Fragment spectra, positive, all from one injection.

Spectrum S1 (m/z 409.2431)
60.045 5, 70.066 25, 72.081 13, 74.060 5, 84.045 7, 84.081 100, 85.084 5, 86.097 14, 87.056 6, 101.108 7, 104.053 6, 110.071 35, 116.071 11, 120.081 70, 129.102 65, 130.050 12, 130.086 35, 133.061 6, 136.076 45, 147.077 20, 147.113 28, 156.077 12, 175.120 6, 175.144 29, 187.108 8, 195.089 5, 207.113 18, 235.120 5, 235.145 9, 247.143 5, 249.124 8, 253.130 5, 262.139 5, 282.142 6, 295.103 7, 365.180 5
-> Small ions: 156.077 C6H10N3O2+, 147.113 C6H15N2O2+, 147.077 C5H11N2O3+, 136.076 C8H10NO+, 130.086 C6H12NO2+, 130.050 C5H8NO3+, 120.081 C8H10N+, 116.071 C5H10NO2+, 110.071 C5H8N3+, 101.108 C5H13N2+, 87.056 C3H7N2O+, 86.097 C5H12N+, 84.081 C5H10N+, 84.045 C4H6NO+, 74.060 C3H8NO+, 72.081 C4H10N+, 70.066 C4H8N+, 60.045 C2H6NO+. Formula: undetermined. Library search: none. Observed at 17 s.

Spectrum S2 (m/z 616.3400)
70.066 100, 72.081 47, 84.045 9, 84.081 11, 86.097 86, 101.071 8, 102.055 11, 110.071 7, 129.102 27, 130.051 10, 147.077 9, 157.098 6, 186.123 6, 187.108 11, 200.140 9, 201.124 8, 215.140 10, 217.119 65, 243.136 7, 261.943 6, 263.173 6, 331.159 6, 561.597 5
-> Small ions: 147.077 C5H11N2O3+, 130.051 C5H8NO3+, 110.071 C5H8N3+, 102.055 C4H8NO2+, 101.071 C4H9N2O+, 86.097 C5H12N+, 84.081 C5H10N+, 84.045 C4H6NO+, 72.081 C4H10N+, 70.066 C4H8N+. Formula: undetermined. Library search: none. Observed at 40 s.

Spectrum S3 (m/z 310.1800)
55.055 4, 60.045 15 "C2H6NO+", 70.066 100 "C4H8N+", 72.081 27 "C4H10N+", 84.045 9 "C4H6NO+", 84.081 35 "C5H10N+", 86.096 69 "C5H12N+", 87.100 5, 88.039 3, 94.986 3, 98.060 21 "C5H8NO+", 108.954 3, 110.071 29, 116.071 20 "C5H10NO2+", 117.066 6, 120.081 61 "C8H10N+", 126.055 19 "C6H8NO2+", 129.102 21, 130.050 6, 130.087 4 "C6H12NO2+", 136.076 25 "C8H10NO+", 139.108 4, 147.113 6, 162.076 5, 165.054 18, 166.087 20 "C9H12NO2+", 176.073 4, 195.115 6, 211.105 9, 213.124 81, 223.107 4, 261.025 4
-> Best ion formula, uncertain: C20H24NO2+. This spectrum alone may not be enough to confirm it. Observed at 49 s.

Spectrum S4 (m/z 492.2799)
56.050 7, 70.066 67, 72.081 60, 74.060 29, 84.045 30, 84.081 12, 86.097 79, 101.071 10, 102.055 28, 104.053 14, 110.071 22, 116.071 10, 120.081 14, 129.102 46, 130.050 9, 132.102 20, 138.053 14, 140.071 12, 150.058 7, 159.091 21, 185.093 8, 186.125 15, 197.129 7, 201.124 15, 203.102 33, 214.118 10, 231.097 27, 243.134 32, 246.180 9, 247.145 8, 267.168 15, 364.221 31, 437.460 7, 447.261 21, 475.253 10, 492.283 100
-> Losses from the precursor: NH3 to 475.253. Small ions: 159.091 C10H11N2+, 140.071 C7H10NO2+, 130.050 C5H8NO3+, 120.081 C8H10N+, 116.071 C5H10NO2+, 110.071 C5H8N3+, 102.055 C4H8NO2+, 101.071 C4H9N2O+, 86.097 C5H12N+, 84.081 C5H10N+, 84.045 C4H6NO+, 74.060 C3H8NO+, 72.081 C4H10N+, 70.066 C4H8N+, 56.050 C3H6N+. Formula candidates: C24H38N5O6+ (96% of fragment height). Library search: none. Observed at 63 s.

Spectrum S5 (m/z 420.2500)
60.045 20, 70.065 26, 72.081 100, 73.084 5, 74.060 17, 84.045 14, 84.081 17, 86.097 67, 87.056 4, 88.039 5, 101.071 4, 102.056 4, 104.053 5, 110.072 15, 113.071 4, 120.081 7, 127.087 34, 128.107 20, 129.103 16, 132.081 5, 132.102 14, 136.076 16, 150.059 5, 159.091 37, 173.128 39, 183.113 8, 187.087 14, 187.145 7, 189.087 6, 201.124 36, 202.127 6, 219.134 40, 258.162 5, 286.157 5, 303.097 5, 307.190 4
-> Small ions: 159.091 C10H11N2+, 136.076 C8H10NO+, 132.102 C6H14NO2+, 132.081 C9H10N+, 128.107 C7H14NO+, 127.087 C6H11N2O+, 120.081 C8H10N+, 88.039 C3H6NO2+, 86.097 C5H12N+, 84.081 C5H10N+, 84.045 C4H6NO+, 74.060 C3H8NO+, 72.081 C4H10N+, 70.065 C4H8N+, 60.045 C2H6NO+. Formula candidates: C22H34N3O5+ (100% of fragment height). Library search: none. Observed at 84 s.

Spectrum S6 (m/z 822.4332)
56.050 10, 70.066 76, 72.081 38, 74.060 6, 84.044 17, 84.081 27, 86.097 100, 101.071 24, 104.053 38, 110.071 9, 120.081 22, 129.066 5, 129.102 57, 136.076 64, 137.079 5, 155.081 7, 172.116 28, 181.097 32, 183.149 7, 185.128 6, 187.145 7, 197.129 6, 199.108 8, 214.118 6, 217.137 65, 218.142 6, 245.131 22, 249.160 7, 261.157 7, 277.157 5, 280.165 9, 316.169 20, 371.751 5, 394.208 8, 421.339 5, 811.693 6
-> Small ions: 136.076 C8H10NO+, 120.081 C8H10N+, 110.071 C5H8N3+, 101.071 C4H9N2O+, 86.097 C5H12N+, 84.081 C5H10N+, 84.044 C4H6NO+, 74.060 C3H8NO+, 72.081 C4H10N+, 70.066 C4H8N+, 56.050 C3H6N+. Formula: undetermined. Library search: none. Observed at 223 s.

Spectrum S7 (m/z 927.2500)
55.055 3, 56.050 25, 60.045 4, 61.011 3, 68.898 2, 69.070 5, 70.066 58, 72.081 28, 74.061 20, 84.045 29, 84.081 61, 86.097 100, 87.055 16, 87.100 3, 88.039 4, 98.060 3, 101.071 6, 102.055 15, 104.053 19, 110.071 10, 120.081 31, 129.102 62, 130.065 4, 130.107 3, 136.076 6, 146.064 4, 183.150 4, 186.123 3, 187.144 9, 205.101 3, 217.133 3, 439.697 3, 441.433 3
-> Small ions: 136.076 C8H10NO+, 120.081 C8H10N+, 110.071 C5H8N3+, 102.055 C4H8NO2+, 101.071 C4H9N2O+, 87.055 C3H7N2O+, 86.097 C5H12N+, 84.081 C5H10N+, 84.045 C4H6NO+, 74.061 C3H8NO+, 72.081 C4H10N+, 70.066 C4H8N+, 56.050 C3H6N+. Formula: undetermined. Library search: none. Observed at 259 s.

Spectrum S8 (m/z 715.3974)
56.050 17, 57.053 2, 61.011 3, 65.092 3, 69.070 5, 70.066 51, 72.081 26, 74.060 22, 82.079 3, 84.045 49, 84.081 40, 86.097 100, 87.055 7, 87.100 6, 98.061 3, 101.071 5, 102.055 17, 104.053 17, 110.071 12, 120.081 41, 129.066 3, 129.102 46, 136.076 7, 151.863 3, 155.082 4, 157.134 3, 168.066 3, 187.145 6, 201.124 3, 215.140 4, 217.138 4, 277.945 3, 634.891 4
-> Small ions: 136.076 C8H10NO+, 120.081 C8H10N+, 110.071 C5H8N3+, 102.055 C4H8NO2+, 87.055 C3H7N2O+, 86.097 C5H12N+, 84.081 C5H10N+, 84.045 C4H6NO+, 74.060 C3H8NO+, 72.081 C4H10N+, 70.066 C4H8N+, 69.070 C5H9+, 56.050 C3H6N+. Formula: undetermined. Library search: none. Observed at 263 s.

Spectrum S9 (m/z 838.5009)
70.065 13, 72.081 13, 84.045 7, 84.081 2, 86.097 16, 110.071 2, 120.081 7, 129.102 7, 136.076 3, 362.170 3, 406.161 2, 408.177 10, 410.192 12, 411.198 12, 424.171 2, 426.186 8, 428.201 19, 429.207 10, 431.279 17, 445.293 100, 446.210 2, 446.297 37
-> Small ions: 120.081 C8H10N+, 86.097 C5H12N+, 84.045 C4H6NO+, 72.081 C4H10N+, 70.065 C4H8N+. Formula: undetermined. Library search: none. Observed at 339 s.

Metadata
Organism or sample type: Mus musculus
Mass spectrometer: Q Exactive
Preparation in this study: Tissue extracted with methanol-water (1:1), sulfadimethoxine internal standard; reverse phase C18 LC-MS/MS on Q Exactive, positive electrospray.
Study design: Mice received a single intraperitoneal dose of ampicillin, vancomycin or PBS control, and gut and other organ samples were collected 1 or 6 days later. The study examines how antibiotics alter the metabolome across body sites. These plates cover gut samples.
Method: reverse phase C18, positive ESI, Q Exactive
Material: jejunum
Extract: methanol-water (1:1)
Data set: ABX 3D Mouse Plates 1-16
